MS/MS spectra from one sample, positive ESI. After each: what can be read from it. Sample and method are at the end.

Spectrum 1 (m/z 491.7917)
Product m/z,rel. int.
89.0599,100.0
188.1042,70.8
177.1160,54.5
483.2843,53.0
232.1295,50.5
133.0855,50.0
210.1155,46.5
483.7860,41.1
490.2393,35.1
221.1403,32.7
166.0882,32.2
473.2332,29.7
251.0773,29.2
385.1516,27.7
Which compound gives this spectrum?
Fragments with one fitting formula: 133.0855 C6H13O3+, 89.0599 C4H9O2+. No confident formula. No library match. Eluted at 3.2 min.

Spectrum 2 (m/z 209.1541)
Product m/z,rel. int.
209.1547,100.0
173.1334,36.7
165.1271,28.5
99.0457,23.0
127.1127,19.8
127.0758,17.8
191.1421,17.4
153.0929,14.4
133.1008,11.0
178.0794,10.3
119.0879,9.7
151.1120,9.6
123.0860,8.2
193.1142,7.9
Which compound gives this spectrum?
Tentative composition C13H21O2+. Eluted at 3.3 min.

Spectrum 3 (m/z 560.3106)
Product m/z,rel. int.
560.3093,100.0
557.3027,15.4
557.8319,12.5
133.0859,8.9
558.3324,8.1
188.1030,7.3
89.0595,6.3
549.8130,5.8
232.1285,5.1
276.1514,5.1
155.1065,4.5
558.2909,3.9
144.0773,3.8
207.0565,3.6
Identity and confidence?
Fragments with one fitting formula: 155.1065 C9H15O2+, 133.0859 C6H13O3+, 89.0595 C4H9O2+. No confident formula. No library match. Eluted at 3.4 min.

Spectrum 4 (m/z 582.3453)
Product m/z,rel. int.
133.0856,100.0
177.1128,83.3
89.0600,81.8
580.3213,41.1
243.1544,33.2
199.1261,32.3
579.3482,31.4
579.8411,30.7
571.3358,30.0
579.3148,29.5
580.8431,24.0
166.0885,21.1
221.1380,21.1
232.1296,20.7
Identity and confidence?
Tentative composition C27H52NO12+. This scan alone may not settle the call. Eluted at 3.4 min.

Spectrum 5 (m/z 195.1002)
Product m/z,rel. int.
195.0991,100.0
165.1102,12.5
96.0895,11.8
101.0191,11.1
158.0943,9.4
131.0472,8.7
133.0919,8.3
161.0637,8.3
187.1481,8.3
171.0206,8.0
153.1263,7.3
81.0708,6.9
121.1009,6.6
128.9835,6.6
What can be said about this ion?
Tentative composition C9H16NaO3+. This scan alone may not settle the call. Eluted at 3.6 min.

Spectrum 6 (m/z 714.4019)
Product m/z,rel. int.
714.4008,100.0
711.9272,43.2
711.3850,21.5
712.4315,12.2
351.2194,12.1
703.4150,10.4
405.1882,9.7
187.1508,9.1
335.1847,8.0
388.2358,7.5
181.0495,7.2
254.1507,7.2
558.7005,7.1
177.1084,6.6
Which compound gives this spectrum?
Tentative composition C34H61NNaO13+. This ion alone may not settle the call. Eluted at 3.6 min.

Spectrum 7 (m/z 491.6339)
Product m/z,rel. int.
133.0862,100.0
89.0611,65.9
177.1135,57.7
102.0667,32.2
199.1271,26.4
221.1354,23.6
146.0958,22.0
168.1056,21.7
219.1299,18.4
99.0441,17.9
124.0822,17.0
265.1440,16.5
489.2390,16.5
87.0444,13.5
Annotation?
Fragments with one fitting formula: 146.0958 C10H12N+, 133.0862 C6H13O3+, 99.0441 C5H7O2+, 87.0444 C4H7O2+. No confident formula. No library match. Eluted at 3.6 min.

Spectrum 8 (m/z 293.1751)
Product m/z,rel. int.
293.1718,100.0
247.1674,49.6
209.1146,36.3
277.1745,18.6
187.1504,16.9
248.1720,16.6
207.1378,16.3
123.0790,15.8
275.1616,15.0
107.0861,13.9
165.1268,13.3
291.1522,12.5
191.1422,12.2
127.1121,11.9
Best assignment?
Fragments with one fitting formula: 127.1121 C8H15O+, 107.0861 C8H11+. No confident formula. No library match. Eluted at 3.7 min.

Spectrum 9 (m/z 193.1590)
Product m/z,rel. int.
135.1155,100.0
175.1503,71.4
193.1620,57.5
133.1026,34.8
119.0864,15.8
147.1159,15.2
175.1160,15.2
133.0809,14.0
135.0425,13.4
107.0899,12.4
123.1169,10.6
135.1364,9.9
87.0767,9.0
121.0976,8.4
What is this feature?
Neutral losses: C2H6O to 147.1159. Fragments with one fitting formula: 147.1159 C11H15+, 123.1169 C9H15+. No confident formula. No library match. Eluted at 3.7 min.

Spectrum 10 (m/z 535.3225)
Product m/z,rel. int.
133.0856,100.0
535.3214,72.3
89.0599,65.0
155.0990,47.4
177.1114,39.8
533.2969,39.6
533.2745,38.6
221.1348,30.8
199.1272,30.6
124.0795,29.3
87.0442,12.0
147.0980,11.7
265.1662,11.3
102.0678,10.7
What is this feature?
Fragments with one fitting formula: 133.0856 C6H13O3+, 89.0599 C4H9O2+, 87.0442 C4H7O2+. No confident formula. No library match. Eluted at 3.7 min.

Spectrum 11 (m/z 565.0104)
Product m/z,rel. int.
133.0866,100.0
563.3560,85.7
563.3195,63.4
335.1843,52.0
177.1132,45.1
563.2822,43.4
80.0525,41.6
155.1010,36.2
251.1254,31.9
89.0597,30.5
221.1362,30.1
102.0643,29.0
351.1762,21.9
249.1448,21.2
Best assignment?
Fragments with one fitting formula: 89.0597 C4H9O2+. No confident formula. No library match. Eluted at 3.8 min.

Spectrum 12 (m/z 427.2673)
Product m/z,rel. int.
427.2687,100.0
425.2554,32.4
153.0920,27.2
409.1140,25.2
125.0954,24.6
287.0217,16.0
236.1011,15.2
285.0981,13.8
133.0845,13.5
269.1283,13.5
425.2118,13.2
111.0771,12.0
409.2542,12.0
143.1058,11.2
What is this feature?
Tentative composition C23H39O7+. This scan alone may not settle the call. Eluted at 3.8 min.

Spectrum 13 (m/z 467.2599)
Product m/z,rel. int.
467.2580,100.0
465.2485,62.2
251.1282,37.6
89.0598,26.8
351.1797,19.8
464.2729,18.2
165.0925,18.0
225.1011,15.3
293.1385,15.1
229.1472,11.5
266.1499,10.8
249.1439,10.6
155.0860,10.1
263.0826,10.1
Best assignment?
Fragments with one fitting formula: 89.0598 C4H9O2+. No confident formula. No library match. Eluted at 3.8 min.

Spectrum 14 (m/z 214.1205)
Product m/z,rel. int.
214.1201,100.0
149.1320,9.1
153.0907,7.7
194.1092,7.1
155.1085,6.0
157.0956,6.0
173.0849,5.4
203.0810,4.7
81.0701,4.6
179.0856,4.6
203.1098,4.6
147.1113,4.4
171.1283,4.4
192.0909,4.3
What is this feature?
Tentative composition C12H17NNaO+. This ion alone may not settle the call. Eluted at 4.0 min.

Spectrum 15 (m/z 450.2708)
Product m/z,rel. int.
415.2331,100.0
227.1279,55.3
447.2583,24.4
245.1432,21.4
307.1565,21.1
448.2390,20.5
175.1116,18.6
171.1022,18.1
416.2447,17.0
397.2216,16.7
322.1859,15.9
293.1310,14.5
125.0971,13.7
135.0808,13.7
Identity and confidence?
Tentative composition C21H40NO9+. Eluted at 4.2 min.
Annotated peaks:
- 135.0808 = C9H11O+
- 171.1022 = C9H15O3+
- 175.1116 = C12H15O+
- 227.1279 = C12H19O4+
- 322.1859 = C14H28NO7+
- 397.2216 = C21H33O7+
- 415.2331 = C21H35O8+

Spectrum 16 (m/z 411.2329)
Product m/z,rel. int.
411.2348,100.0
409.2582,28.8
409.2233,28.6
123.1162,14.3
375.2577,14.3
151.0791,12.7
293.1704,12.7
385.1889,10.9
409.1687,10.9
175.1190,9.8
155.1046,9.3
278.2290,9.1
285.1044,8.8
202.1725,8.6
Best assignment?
Fragments with one fitting formula: 123.1162 C9H15+. No confident formula. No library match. Eluted at 4.3 min.

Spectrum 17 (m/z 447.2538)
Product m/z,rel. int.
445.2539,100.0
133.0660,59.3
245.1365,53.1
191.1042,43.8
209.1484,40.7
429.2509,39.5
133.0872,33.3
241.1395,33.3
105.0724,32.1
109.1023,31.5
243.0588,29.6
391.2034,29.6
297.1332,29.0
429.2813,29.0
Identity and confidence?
No confident formula. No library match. Eluted at 4.4 min.

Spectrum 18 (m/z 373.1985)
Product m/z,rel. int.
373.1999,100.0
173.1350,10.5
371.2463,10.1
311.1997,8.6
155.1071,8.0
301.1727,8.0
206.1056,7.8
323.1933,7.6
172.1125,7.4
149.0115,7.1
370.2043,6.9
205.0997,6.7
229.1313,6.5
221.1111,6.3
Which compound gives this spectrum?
Tentative composition C20H30NaO5+. This scan alone may not settle the call. Eluted at 4.4 min.

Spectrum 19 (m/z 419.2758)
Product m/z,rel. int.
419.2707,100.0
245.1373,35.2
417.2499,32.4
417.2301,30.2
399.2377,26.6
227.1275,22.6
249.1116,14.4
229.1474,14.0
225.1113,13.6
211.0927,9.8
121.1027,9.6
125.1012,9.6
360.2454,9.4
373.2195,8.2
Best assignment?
No confident formula. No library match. Eluted at 4.5 min.

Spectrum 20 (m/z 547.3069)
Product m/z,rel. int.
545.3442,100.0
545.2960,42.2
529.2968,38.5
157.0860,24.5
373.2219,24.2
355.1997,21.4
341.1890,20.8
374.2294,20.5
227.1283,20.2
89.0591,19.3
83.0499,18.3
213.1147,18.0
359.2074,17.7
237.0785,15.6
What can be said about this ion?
Neutral losses: H2O to 529.2968. Fragments with one fitting formula: 157.0860 C8H13O3+, 89.0591 C4H9O2+. No confident formula. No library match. Eluted at 4.6 min.

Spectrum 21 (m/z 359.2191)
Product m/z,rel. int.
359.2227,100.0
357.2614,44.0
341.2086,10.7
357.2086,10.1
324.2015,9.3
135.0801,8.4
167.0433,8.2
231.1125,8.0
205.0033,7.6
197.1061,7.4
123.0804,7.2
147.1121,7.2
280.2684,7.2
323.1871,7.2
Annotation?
Neutral losses: H2O to 341.2086. Fragments with one fitting formula: 147.1121 C6H15N2O2+, 135.0801 C9H11O+, 123.0804 C8H11O+. No confident formula. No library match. Eluted at 4.6 min.

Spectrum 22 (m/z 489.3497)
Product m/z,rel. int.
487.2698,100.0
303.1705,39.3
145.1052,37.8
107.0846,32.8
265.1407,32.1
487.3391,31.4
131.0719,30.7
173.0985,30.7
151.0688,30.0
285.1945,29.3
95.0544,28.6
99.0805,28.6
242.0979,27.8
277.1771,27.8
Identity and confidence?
Fragments with one fitting formula: 99.0805 C6H11O+. No confident formula. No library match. Eluted at 4.7 min.

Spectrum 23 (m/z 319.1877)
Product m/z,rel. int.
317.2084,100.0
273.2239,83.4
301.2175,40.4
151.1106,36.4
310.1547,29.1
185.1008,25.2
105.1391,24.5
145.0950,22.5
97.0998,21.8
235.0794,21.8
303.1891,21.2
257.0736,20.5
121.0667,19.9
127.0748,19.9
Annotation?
No confident formula. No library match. Eluted at 4.7 min.

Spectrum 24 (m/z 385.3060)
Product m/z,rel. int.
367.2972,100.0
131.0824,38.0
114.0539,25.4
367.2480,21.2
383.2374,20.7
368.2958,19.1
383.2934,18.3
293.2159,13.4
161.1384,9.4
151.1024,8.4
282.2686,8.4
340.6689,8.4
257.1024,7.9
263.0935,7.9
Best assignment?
Tentative composition C21H41N2O4+. This scan alone may not settle the call. Eluted at 4.9 min.

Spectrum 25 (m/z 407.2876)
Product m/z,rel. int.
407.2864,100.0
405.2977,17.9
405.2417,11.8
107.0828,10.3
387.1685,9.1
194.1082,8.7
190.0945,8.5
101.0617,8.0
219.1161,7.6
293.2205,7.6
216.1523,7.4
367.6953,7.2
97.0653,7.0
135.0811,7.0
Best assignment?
Tentative composition C21H40N2NaO4+. This ion alone may not settle the call. Eluted at 4.9 min.

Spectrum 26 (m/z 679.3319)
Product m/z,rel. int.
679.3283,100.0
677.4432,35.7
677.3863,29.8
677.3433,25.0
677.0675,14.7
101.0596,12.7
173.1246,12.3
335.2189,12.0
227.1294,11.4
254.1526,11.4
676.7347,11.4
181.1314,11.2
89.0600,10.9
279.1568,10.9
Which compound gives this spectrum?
Fragments with one fitting formula: 101.0596 C5H9O2+, 89.0600 C4H9O2+. No confident formula. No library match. Eluted at 5.2 min.

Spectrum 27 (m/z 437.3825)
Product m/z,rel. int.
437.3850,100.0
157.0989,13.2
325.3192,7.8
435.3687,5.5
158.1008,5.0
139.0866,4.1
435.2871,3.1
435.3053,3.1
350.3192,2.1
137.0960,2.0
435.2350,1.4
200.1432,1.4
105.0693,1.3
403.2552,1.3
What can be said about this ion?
Fragments with one fitting formula: 139.0866 C7H11N2O+, 137.0960 C9H13O+, 105.0693 C8H9+. No confident formula. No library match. Eluted at 5.6 min.

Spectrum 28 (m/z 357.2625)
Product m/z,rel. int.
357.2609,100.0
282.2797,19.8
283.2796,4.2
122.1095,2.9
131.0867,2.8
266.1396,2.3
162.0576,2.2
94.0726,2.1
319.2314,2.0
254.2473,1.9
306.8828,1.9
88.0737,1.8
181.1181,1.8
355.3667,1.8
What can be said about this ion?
Tentative composition C18H38NaO5+. This ion alone may not settle the call. Eluted at 5.7 min.

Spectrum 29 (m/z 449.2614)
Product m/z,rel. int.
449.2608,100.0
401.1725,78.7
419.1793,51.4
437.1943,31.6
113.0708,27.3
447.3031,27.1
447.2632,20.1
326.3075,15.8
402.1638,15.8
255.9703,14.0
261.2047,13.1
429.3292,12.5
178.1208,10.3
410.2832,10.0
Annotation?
Tentative composition C22H38N2NaO6+. This ion alone may not settle the call. Much of the strong signal is not assigned to this ion. Eluted at 5.8 min.
